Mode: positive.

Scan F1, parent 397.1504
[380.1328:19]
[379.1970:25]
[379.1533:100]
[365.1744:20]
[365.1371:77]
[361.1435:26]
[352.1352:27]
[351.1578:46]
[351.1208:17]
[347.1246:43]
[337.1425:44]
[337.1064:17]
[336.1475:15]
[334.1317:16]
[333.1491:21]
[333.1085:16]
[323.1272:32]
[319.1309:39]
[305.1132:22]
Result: Reads as metal adduct ion. It comes off at 3.3 min.

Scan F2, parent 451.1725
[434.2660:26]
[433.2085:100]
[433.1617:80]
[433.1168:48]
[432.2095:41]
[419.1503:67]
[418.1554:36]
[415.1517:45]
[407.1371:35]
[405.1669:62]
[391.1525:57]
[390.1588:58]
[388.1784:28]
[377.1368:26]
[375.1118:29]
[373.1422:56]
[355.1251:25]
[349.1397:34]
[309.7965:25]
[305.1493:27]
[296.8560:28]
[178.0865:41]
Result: Losses from the precursor: H2O to 433.1617, 2 H2O to 415.1517, CH2O2 to 405.1669. It comes off at 3.4 min.

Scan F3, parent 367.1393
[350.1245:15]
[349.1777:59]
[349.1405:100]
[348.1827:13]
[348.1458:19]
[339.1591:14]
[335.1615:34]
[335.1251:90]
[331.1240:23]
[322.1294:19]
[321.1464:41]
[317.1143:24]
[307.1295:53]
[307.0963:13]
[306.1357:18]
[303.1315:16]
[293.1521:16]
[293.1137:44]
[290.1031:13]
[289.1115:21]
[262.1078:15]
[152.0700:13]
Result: Reads as metal adduct ion. It comes off at 3.5 min.

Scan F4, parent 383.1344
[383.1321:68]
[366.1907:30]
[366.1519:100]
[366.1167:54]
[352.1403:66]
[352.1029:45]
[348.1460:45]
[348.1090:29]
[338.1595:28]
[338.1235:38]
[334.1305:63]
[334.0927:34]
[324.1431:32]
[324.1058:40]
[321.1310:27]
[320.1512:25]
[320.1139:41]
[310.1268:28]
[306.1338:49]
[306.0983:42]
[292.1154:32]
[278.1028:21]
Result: Reads as metal adduct ion. It comes off at 3.5 min.

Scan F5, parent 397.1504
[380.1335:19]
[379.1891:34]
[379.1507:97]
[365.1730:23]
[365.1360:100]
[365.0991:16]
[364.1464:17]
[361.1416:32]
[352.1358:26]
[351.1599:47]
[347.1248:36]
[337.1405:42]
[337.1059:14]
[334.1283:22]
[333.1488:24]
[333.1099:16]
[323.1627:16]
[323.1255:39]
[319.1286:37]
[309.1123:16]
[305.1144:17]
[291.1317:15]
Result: Reads as metal adduct ion. It comes off at 3.6 min.

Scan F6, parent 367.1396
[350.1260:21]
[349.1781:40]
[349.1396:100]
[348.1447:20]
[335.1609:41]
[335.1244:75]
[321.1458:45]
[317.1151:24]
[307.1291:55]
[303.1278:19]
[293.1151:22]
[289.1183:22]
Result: Reads as metal adduct ion. It comes off at 3.7 min.

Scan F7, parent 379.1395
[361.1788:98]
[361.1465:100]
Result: Tentative composition C19H23O8+. A better scan would help confirm this. It comes off at 3.8 min.

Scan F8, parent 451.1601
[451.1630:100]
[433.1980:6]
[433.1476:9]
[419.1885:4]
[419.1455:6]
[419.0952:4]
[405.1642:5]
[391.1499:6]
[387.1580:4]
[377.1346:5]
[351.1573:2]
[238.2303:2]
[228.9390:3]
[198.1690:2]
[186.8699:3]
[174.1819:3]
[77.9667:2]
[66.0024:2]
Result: Tentative formulas, best first: C23H23N4O6+, score 0.18. It comes off at 3.9 min.

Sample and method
Source given for the study: environmental samples
Acquired on: Q Exactive
Sample metadata: setting: Eastern Tropical North Pacific, deep water (>500 m); material: deep seawater dissolved organic matter
Project: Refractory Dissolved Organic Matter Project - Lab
Tags: dissolved organic matter
